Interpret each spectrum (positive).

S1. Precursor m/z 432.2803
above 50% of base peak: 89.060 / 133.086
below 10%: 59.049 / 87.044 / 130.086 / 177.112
[M+NH4]+ of C18H38O10, probably Nonaethylene glycol, OCCOCCOCCOCCOCCOCCOCCOCCOCCO. Likely class: Organooxygen compounds.
Annotated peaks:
  m/z 177.112 C8H17O4+
  m/z 133.086 C6H13O3+
  m/z 89.060 C4H9O2+
  m/z 87.044 C4H7O2+
  m/z 59.049 C3H7O+
Ranked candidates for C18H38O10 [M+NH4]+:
  Nonaethylene glycol, OCCOCCOCCOCCOCCOCCOCCOCCOCCO: 0.87
  not listed: 0.13

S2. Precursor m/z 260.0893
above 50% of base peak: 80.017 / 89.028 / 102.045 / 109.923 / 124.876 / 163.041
The ion is C12H15NNaO4+. This ion alone may not settle the call. Some main peaks are unassigned, so the spectrum may be mixed.

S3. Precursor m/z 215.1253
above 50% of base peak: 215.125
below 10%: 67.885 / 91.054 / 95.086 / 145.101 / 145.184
Tentative composition C9H20NaO4+. This ion alone may not settle the call.

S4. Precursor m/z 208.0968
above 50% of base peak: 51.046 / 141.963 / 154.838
Tentative composition C11H14NO3+. Some main peaks are unassigned, so the spectrum may be mixed.

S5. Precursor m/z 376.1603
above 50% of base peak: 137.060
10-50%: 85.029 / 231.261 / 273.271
Ion C16H26NO9+, likely [M+NH4]+ of C16H22O9; structure open.
Annotated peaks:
  m/z 137.060 C8H9O2+
  m/z 85.029 C4H5O2+

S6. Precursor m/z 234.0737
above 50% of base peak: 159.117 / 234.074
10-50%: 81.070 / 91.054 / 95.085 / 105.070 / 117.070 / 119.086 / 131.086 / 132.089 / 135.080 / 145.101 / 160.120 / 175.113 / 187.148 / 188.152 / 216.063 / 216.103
The ion is C10H13NNaO4+. This ion alone may not settle the call.

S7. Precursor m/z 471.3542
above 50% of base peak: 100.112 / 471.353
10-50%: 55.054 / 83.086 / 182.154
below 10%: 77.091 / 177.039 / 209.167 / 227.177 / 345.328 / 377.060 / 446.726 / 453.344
Tentatively NCCCCCCNC(=O)CCCCC(=O)NCCCCCCNC(=O)CCCCC(=O)O (C24H46N4O5, [M+H]+).
Annotated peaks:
  m/z 471.353 C24H47N4O5+ (precursor)
  m/z 453.344 C24H45N4O4+ loss of H2O
  m/z 182.154 C11H20NO+
  m/z 100.112 C6H14N+
  m/z 83.086 C6H11+
  m/z 55.054 C4H7+
Ranked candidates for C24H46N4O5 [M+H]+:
  NCCCCCCNC(=O)CCCCC(=O)NCCCCCCNC(=O)CCCCC(=O)O: 0.59
  not listed: 0.41

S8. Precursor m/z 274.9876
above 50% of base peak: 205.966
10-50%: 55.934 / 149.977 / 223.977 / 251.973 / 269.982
Likely inorganic or metal-containing ion.

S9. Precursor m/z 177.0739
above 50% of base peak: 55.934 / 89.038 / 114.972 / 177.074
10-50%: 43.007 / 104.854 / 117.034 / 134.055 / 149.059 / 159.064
The ion is C10H10NO2+. What was isolated is the M+1 isotope of that ion.

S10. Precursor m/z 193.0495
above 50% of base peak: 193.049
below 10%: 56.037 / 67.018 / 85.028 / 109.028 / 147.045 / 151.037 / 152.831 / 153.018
Tentatively Noreugenin, Cc1cc(=O)c2c(O)cc(O)cc2o1 (C10H8O4, [M+H]+). Likely class: Benzopyrans.
Annotated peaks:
  m/z 193.049 C10H9O4+ (precursor)
  m/z 153.018 C7H5O4+ loss of C3H4
  m/z 147.045 C9H7O2+ loss of CH2O2
  m/z 109.028 C6H5O2+ loss of C4H4O2
  m/z 85.028 C4H5O2+
  m/z 67.018 C4H3O+
Ranked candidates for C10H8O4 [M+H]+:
  Noreugenin, Cc1cc(=O)c2c(O)cc(O)cc2o1: 0.52
  5,6-dihydroxy-2-methylchromen-4-one, Cc1cc(=O)c2c(O)c(O)ccc2o1: 0.07
  not listed: 0.41

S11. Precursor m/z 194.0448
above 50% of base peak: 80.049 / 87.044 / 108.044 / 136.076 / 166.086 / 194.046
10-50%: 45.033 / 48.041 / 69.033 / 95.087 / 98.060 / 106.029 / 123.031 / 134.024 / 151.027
Tentative composition C9H8NO4+.

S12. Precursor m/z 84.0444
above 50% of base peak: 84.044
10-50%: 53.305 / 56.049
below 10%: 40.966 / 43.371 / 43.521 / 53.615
Tentative composition C4H6NO+. May be an in-source fragment.

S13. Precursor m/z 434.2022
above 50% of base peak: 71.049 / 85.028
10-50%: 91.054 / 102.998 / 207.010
Tentatively Cc1ccc(OC2OC(COC3OC(C)C(O)C(O)C3O)C(O)C(O)C2O)cc1 or a related isomer (C19H28O10, [M+NH4]+).
Annotated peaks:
  m/z 91.054 C7H7+
  m/z 85.028 C4H5O2+
  m/z 71.049 C4H7O+
Ranked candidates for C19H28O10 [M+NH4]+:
  Cc1ccc(OC2OC(COC3OC(C)C(O)C(O)C3O)C(O)C(O)C2O)cc1: 0.42
  hydrangeifolin I, CC1OC(OCC2OC(OCc3ccccc3)C(O)C(O)C2O)C(O)C(O)C1O: 0.17
  CC1OC(OCc2ccccc2)C(O)C(OC2OC(CO)C(O)C(O)C2O)C1O: 0.04
  not listed: 0.37

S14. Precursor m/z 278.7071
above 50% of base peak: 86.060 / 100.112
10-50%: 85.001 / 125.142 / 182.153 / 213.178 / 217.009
No annotation.

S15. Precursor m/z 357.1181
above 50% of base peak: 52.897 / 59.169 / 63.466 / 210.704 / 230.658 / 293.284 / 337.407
Tentative composition C16H21O9+. This ion alone may not settle the call. Some main peaks are unassigned, so the spectrum may be mixed.

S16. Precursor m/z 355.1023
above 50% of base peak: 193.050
Ion C16H19O9+, likely [M+H]+ of C16H18O9; structure open.
Annotated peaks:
  m/z 193.050 C10H9O4+
Ranked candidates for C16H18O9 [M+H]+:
  Scopolin, COc1cc2ccc(=O)oc2cc1OC1OC(CO)C(O)C(O)C1O: 0.27
  Undulatoside A, Cc1cc(=O)c2c(O)cc(OC3OC(CO)C(O)C(O)C3O)cc2o1: 0.04
  not listed: 0.69

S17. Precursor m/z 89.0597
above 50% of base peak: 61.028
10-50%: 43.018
Tentative composition C4H9O2+. This spectrum alone may not be enough to confirm it.
Annotated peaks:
  m/z 61.028 C2H5O2+ loss of C2H4
  m/z 43.018 C2H3O+ loss of C2H6O
Ranked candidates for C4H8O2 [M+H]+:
  Ethyl acetate, CCOC(C)=O: 0.30
  2-methoxy-3-methyloxirane, COC1OC1C: 0.04
  2-methyloxetan-2-ol, CC1(O)CCO1: 0.03
  not listed: 0.63

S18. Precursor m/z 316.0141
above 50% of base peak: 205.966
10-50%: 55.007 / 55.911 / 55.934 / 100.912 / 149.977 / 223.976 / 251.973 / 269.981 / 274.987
Likely inorganic or metal-containing ion.

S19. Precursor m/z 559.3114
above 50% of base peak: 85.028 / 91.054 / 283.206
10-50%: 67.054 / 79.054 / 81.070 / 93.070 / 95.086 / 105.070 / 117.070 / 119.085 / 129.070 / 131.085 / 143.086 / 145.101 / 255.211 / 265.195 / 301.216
Tentative composition C28H47O11+.
Annotated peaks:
  m/z 301.216 C20H29O2+
  m/z 283.206 C20H27O+
  m/z 265.195 C20H25+
  m/z 255.211 C19H27+
  m/z 145.101 C11H13+
  m/z 143.086 C11H11+
  m/z 131.085 C10H11+
  m/z 129.070 C10H9+
  m/z 119.085 C9H11+
  m/z 117.070 C9H9+
  m/z 105.070 C8H9+
  m/z 95.086 C7H11+
  m/z 93.070 C7H9+
  m/z 91.054 C7H7+
  m/z 85.028 C4H5O2+
  m/z 81.070 C6H9+
  m/z 79.054 C6H7+
  m/z 67.054 C5H7+

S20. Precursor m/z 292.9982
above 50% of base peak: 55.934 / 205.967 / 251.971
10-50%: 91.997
Likely inorganic or metal-containing ion.

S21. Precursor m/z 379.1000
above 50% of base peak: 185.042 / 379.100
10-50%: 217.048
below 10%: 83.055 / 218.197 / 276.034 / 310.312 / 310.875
Ion C16H20NaO9+, likely [M+Na]+ of C16H20O9; structure open.
Annotated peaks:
  m/z 379.100 C16H20NaO9+ (precursor)
  m/z 217.048 C10H10NaO4+
  m/z 185.042 C6H10NaO5+
Ranked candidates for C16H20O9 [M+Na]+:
  Feruloyl Hexoside, COc1cc(C=CC(=O)OC2OC(CO)C(O)C(O)C2O)ccc1O: 0.11
  COc1cc(C=CC(=O)O)ccc1OC1OC(CO)C(O)C(O)C1O: 0.06
  Gentiopicroside, C=CC1C2=CCOC(=O)C2=COC1OC1OC(CO)C(O)C(O)C1O: 0.04
  not listed: 0.79

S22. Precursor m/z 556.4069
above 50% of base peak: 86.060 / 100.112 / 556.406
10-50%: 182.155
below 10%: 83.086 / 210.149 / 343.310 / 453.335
Small ions: 100.112 C6H14N+, 86.060 C4H8NO+, 83.086 C6H11+.

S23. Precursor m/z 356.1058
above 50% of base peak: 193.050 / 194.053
The ion is C16H19O9+. What was isolated is the M+1 isotope of that ion.

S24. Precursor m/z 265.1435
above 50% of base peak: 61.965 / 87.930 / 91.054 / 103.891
The ion is C15H21O4+. Some main peaks are unassigned, so the spectrum may be mixed.

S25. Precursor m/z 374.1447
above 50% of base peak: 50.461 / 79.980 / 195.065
Tentative composition C16H24NO9+. This ion alone may not settle the call. Some main peaks are unassigned, so the spectrum may be mixed.
